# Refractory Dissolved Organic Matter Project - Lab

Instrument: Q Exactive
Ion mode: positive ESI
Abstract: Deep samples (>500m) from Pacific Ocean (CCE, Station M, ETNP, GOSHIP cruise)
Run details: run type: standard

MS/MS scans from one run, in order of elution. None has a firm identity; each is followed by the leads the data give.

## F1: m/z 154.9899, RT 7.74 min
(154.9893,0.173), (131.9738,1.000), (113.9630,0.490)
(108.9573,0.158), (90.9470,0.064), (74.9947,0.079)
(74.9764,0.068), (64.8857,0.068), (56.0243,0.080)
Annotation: Likely inorganic or metal-containing ion. (p = 0.80)

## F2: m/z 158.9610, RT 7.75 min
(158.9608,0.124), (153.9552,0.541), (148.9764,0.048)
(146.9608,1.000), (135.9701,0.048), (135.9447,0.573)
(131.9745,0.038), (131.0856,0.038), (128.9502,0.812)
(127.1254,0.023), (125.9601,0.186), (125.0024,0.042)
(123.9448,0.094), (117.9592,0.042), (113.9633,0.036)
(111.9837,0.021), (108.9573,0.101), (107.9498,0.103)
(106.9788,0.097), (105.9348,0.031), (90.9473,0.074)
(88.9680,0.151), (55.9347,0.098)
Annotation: Likely inorganic or metal-containing ion. (p = 0.80)

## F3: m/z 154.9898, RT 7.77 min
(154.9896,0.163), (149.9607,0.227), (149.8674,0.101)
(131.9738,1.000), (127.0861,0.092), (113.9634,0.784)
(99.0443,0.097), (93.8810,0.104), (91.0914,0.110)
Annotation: Likely inorganic or metal-containing ion. (p = 0.80)

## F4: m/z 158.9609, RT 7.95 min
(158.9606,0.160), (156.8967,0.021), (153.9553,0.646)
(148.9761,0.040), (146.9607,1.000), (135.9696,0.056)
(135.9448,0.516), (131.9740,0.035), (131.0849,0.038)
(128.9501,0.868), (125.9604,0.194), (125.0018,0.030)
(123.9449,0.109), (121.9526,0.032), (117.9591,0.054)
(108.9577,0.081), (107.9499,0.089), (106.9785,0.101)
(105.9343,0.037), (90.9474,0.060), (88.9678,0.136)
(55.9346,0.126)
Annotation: Likely inorganic or metal-containing ion. (p = 0.80)

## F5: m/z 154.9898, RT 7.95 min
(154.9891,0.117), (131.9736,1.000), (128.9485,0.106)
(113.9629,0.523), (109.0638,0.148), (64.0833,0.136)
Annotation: Likely inorganic or metal-containing ion. (p = 0.65)

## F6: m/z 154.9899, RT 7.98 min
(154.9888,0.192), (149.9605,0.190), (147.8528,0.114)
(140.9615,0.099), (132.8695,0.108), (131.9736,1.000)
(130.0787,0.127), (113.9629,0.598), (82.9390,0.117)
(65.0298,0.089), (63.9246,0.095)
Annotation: Likely inorganic or metal-containing ion. (p = 0.65)

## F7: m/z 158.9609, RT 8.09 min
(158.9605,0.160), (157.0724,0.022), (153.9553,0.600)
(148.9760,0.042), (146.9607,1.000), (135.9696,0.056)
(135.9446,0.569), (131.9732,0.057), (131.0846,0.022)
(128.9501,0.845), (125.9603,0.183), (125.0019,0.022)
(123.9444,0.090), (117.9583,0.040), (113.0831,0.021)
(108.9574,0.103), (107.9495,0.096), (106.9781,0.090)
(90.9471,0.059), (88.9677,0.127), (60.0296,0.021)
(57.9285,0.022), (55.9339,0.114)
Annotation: Likely inorganic or metal-containing ion. (p = 0.80)

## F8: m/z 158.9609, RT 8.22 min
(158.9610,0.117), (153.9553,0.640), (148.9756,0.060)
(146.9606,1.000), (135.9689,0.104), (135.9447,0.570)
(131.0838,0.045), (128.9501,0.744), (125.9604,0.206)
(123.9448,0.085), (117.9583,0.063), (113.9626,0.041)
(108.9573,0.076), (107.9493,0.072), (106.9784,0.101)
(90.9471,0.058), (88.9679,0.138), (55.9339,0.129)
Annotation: Likely inorganic or metal-containing ion. (p = 0.80)

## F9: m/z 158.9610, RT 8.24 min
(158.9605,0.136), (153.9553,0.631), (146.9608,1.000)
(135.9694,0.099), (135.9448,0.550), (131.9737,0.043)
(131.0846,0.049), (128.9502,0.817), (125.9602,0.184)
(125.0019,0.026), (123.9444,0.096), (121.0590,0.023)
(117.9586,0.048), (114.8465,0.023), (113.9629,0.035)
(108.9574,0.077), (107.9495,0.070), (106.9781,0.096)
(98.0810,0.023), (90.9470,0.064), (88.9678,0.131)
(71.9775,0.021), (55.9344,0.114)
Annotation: Likely inorganic or metal-containing ion. (p = 0.80)

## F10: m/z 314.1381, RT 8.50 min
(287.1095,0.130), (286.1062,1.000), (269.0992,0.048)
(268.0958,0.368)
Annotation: [M+H]+ of C18H19NO4, probably Coumarin 314, CCOC(=O)c1cc2cc3c4c(c2oc1=O)CCCN4CCC3. Likely class: Coumarins and derivatives. (p = 0.86).
Assigned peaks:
- m/z 286.1062 C16H16NO4+ (loss of C2H4)
- m/z 268.0958 C16H14NO3+ (loss of C2H6O)
Candidates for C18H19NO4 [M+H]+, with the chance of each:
- Coumarin 314, CCOC(=O)c1cc2cc3c4c(c2oc1=O)CCCN4CCC3 0.86
- other 0.14

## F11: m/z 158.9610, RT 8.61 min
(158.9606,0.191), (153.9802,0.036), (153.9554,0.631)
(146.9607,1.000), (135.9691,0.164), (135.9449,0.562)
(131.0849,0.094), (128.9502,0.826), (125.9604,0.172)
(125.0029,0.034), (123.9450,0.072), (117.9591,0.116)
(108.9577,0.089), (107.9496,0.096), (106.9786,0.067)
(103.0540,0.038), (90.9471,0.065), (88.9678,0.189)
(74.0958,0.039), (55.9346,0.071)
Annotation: Likely inorganic or metal-containing ion. (p = 0.80)

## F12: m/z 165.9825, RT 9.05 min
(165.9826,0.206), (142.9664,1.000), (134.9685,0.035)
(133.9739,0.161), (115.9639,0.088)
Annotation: Likely inorganic or metal-containing ion. (p = 0.80)

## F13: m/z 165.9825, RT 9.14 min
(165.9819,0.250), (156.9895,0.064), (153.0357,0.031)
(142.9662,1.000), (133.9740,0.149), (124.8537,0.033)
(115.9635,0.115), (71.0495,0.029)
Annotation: Likely inorganic or metal-containing ion. (p = 0.80)

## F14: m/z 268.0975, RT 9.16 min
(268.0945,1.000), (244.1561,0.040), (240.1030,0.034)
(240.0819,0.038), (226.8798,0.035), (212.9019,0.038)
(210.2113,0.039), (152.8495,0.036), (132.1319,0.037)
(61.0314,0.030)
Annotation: Tentative composition C16H14NO3+. This scan alone may not settle the call.

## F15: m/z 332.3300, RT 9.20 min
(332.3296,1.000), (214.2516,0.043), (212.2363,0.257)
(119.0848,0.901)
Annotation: [M]+ of C23H42N; probably dodecyl-[(4-ethylphenyl)methyl]-dimethylazanium, CCCCCCCCCCCC[N+](C)(C)Cc1ccc(CC)cc1 or a near isomer. Likely class: Benzene and substituted derivatives. (p = 0.72).
Assigned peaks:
- m/z 332.3296 C23H42N+ precursor
- m/z 214.2516 C14H32N+
- m/z 212.2363 C14H30N+
- m/z 119.0848 C9H11+
Candidates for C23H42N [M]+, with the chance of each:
- dodecyl-[(4-ethylphenyl)methyl]-dimethylazanium, CCCCCCCCCCCC[N+](C)(C)Cc1ccc(CC)cc1 0.72
- other 0.28
